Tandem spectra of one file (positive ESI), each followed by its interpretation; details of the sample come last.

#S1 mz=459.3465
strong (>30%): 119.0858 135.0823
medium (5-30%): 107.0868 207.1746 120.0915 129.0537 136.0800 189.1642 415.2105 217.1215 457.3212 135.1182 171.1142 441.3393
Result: Small ions: 135.1182 C10H15+, 119.0858 C9H11+, 107.0868 C8H11+. Observed at 6.3 min.

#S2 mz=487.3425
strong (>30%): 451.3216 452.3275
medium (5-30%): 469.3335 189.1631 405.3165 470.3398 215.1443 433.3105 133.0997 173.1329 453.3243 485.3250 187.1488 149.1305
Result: Likely formula C30H46O5 ([M+H]+, ion C30H47O5+). Observed at 6.2 min.
Peak formulas, by exact mass: 173.1329 C13H17+; 187.1488 C14H19+; 189.1631 C14H21+; 215.1443 C15H19O+; 405.3165 C29H41O+ loss of CH6O4; 433.3105 C30H41O2+ loss of 3 H2O; 451.3216 C30H43O3+ loss of 2 H2O; 469.3335 C30H45O4+ loss of H2O; 470.3398 C30H46O4+•

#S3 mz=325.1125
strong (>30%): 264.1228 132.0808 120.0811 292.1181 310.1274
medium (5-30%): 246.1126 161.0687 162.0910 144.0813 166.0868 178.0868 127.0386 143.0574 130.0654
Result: Small ions: 144.0813 C10H10N+, 132.0808 C9H10N+, 130.0654 C9H8N+, 120.0811 C8H10N+. Observed at 0.6 min.

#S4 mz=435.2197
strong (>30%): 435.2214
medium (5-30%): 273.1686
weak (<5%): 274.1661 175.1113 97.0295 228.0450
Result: Mass differences fit C6H10O5 to 273.1686. Small ions: 97.0295 C5H5O2+. Observed at 3.5 min.

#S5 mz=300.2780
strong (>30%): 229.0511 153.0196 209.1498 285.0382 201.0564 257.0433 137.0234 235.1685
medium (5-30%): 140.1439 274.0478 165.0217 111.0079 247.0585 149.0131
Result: No confident match or formula. Observed at 4.6 min.

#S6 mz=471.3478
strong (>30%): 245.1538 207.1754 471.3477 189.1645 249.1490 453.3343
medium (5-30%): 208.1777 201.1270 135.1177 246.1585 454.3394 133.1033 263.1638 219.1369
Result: Likely formula C30H46O4 ([M+H]+, ion C30H47O4+). Observed at 6.4 min.
Peak formulas, by exact mass: 135.1177 C10H15+; 189.1645 C14H21+; 201.1270 C14H17O+; 207.1754 C14H23O+; 245.1538 C16H21O2+; 249.1490 C15H21O3+; 263.1638 C16H23O3+; 471.3477 precursor

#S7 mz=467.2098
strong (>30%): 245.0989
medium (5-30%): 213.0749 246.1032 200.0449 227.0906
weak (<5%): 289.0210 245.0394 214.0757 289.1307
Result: Tentative composition C19H32N4NaO8+. Another ion of the same compound would help confirm this. Observed at 0.7 min.

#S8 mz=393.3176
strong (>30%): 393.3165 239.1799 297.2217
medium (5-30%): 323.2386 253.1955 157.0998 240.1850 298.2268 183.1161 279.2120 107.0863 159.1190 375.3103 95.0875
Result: Tentative composition C28H41O+. Observed at 7.3 min.
Ranked candidates: 1alpha,25-dihydroxyvitamin D2, C=C1C(=CC=C2CCCC3(C)C2CCC3C(C)C=CC(C)C(C)(C)O)CC(O)CC1O as [M+H-2H2O]+, p=13%; C=C1CCC(O)CC1=CC=C1C=CCC2(C)C1CCC2C(C)C=CC(=C)C(C)C as [M+H]+, p=5%; C=C(C=CC(C)C1CCC2C3=CC=C4CCCCC4(C)C3CCC21C)C(C)C=O as [M+H]+, p=4%; other, p=78%
Peak formulas, by exact mass: 107.0863 C8H11+; 239.1799 C18H23+; 253.1955 C19H25+; 279.2120 C21H27+; 297.2217 C21H29O+ loss of C7H12; 323.2386 C23H31O+ loss of C5H10; 393.3165 precursor

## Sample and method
Source given for the study: food metagenome
Instrument: maXis
Preparation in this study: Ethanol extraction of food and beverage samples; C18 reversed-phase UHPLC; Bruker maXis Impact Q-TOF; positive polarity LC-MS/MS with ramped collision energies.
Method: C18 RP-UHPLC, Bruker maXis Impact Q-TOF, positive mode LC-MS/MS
Extract: ethanol
Material: food and beverage
Project: Global Foodomics dataset 3500
MassIVE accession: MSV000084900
